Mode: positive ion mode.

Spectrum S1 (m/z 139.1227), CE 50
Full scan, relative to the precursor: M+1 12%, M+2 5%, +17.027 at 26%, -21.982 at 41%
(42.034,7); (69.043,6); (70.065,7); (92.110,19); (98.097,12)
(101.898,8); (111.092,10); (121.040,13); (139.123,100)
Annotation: The ion is C8H15N2+. Retention 938 s.

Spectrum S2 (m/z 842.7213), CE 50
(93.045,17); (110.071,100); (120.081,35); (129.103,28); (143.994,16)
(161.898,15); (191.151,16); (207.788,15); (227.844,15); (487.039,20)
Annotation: Not annotated. The spectrum may be mixed. Retention 938 s.

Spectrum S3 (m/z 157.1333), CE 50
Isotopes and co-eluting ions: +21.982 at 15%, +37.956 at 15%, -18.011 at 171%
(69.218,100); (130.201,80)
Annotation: The ion is C8H17N2O+. This scan alone may not settle the call. Some main peaks are unassigned, so the spectrum may be mixed. Retention 938 s.

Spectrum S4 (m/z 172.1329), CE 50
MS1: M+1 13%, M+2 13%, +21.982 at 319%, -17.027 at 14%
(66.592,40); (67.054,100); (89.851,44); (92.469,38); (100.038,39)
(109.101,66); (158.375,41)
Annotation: The ion is C9H18NO2+. Some main peaks are unassigned, so the spectrum may be mixed. Retention 939 s.

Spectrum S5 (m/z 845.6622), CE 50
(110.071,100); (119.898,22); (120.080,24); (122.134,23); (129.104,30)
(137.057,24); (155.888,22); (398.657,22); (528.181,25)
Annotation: Unknown. Retention 939 s.

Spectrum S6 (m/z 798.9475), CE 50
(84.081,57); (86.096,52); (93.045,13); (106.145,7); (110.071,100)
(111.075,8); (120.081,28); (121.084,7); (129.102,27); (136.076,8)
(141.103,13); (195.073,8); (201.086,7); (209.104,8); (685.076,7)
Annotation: Unassigned. Retention 939 s.

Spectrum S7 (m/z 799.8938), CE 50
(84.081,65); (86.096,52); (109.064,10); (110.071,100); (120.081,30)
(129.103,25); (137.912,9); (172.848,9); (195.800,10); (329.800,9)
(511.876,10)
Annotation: Unassigned. Retention 939 s.

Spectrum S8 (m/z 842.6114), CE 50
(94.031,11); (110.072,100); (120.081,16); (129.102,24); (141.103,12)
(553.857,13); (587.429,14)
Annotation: Not annotated. Retention 939 s.

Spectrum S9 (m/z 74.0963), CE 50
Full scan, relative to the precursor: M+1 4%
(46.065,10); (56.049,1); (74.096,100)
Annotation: The ion is C4H12N+. Possibly formed in the source. (p = 1.00). Retention 939 s.
Peak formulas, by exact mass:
- 74.096 C4H12N+ precursor
- 46.065 C2H8N+

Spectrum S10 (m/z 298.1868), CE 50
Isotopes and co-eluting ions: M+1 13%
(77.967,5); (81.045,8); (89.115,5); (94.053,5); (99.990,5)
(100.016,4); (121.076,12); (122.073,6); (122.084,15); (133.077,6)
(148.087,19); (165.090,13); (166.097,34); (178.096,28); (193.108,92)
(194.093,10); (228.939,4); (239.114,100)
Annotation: Best ion formula, uncertain: C13H24N5O3+. Likely class: Carboxylic acids and derivatives. (p = 0.76). Retention 939 s.
Peak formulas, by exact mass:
- 239.114 C10H15N4O3+
- 194.093 C9H12N3O2+
- 193.108 C9H13N4O+
- 178.096 C9H12N3O+
- 166.097 C8H12N3O+
- 165.090 C10H13O2+
- 148.087 C8H10N3+
- 122.084 C7H10N2+•
- 121.076 C7H9N2+
- 81.045 C4H5N2+
Ranked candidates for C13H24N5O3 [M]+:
- 26% Diphthamide, C[N+](C)(C)C(CCc1nc(CC(N)C(=O)O)c[nH]1)C(N)=O
- 74% not listed

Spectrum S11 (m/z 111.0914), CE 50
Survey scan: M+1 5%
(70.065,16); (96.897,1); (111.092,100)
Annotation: The ion is C6H11N2+. This scan alone may not settle the call. (p = 0.97). Retention 940 s.
Peak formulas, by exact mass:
- 111.092 C6H11N2+ precursor
- 70.065 C4H8N+

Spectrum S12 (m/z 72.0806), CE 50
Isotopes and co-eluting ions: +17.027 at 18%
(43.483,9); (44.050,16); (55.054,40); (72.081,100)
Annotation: C4H10N+; most likely C4H9N as [M+H]+. No structure assigned. (p = 0.88). Retention 940 s.
Peak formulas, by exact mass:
- 72.081 C4H10N+ precursor
- 55.054 C4H7+
- 44.050 C2H6N+
Ranked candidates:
- 22% Pyrrolidine, C1CCNC1 as [M+H]+
- 3% 1-aminobutan-2-ol, CCC(O)CN as [M+H-H2O]+
- 75% not listed

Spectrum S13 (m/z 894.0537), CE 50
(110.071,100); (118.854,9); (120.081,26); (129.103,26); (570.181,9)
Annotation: Unassigned. The spectrum may be mixed. Retention 940 s.

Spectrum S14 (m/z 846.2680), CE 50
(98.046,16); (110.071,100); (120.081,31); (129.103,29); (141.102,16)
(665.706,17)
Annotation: Not annotated. The spectrum may be mixed. Retention 940 s.

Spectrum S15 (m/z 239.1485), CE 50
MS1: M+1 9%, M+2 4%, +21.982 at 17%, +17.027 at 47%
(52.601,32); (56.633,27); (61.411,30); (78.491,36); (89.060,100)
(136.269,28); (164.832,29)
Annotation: The ion is C10H23O6+. This scan alone may not settle the call. Some main peaks are unassigned, so the spectrum may be mixed. Retention 941 s.

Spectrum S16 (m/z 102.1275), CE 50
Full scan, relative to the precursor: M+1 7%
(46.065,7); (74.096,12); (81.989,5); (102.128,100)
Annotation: C6H16N+; most likely C6H15N as [M+H]+. No structure assigned. Likely class: Organonitrogen compounds. (p = 0.83). Retention 941 s.
Peak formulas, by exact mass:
- 102.128 C6H16N+ precursor
- 74.096 C4H12N+
- 46.065 C2H8N+
Ranked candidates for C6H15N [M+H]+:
- 43% Triethylamine, CCN(CC)CC
- 6% hexylamine, CCCCCCN
- 51% not listed

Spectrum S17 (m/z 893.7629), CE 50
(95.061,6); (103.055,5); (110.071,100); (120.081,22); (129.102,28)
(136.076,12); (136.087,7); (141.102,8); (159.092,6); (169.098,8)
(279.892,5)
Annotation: Unassigned. Retention 941 s.

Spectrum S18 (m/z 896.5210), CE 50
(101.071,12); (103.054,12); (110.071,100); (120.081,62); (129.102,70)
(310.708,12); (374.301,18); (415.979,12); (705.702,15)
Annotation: Unknown. The spectrum may be mixed. Retention 941 s.

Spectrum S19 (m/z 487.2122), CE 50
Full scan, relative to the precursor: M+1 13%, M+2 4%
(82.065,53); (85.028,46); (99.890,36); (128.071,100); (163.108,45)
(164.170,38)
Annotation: Tentatively Glucosylgalactosyl hydroxylysine, NCC(CCC(N)C(=O)O)OC1OC(CO)C(O)C(O)C1OC1OC(CO)C(O)C(O)C1O or a related isomer (C18H34N2O13, [M+H]+). (p = 0.59). Retention 941 s.
Peak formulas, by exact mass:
- 163.108 C6H15N2O3+
- 128.071 C6H10NO2+
- 85.028 C4H5O2+
- 82.065 C5H8N+
Ranked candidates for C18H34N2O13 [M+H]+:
- 13% Glucosylgalactosyl hydroxylysine, NCC(CCC(N)C(=O)O)OC1OC(CO)C(O)C(O)C1OC1OC(CO)C(O)C(O)C1O
- 3% 3''-deamino-3''-hydroxykanamycin X, NC1CC(N)C(OC2OC(CO)C(O)C(O)C2O)C(O)C1OC1OC(CO)C(O)C(O)C1O
- 84% not listed

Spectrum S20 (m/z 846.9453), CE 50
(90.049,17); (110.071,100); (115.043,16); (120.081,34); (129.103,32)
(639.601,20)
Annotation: Unknown. The spectrum may be mixed. Retention 941 s.

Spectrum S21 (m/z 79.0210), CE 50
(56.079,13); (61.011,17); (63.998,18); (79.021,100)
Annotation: C2H7OS+; most likely C2H6OS as [M+H]+. No structure assigned. (p = 0.83). Retention 941 s.
Peak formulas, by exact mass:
- 79.021 C2H7OS+ precursor
- 61.011 C2H5S+
Ranked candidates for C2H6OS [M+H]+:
- 37% Dimethyl sulfoxide, C[S+](C)[O-]
- 8% 2-Mercaptoethanol, OCCS
- 8% 1-sulfanylethanol, CC(O)S
- 47% not listed

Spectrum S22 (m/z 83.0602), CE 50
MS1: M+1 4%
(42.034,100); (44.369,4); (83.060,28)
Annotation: The ion is C4H7N2+. This scan alone may not settle the call. (p = 0.98). Retention 941 s.
Peak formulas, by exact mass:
- 83.060 C4H7N2+ precursor
- 42.034 C2H4N+

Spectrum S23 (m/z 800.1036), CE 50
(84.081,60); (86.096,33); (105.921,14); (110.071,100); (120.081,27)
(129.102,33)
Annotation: No confident match or formula. Retention 942 s.

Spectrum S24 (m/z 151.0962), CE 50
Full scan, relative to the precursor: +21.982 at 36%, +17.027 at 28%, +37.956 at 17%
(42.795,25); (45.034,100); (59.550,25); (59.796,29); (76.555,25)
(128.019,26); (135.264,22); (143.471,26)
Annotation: C6H15O4+; most likely C6H14O4 as [M+H]+. No structure assigned. Some main peaks are unassigned, so the spectrum may be mixed. Retention 942 s.

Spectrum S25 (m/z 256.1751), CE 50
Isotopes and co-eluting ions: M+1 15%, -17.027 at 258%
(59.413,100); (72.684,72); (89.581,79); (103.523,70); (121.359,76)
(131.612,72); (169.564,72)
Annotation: Best ion formula, uncertain: C10H26NO6+. This ion alone may not settle the call. Some main peaks are unassigned, so the spectrum may be mixed. Retention 942 s.

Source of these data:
Source: Homo sapiens (uninfected)
MS platform: Thermo Orbitrap Exploris 240
Health: uninfected
Material: red blood cells
Treatment: vehicle (DMSO)
Time: 8 h
Sample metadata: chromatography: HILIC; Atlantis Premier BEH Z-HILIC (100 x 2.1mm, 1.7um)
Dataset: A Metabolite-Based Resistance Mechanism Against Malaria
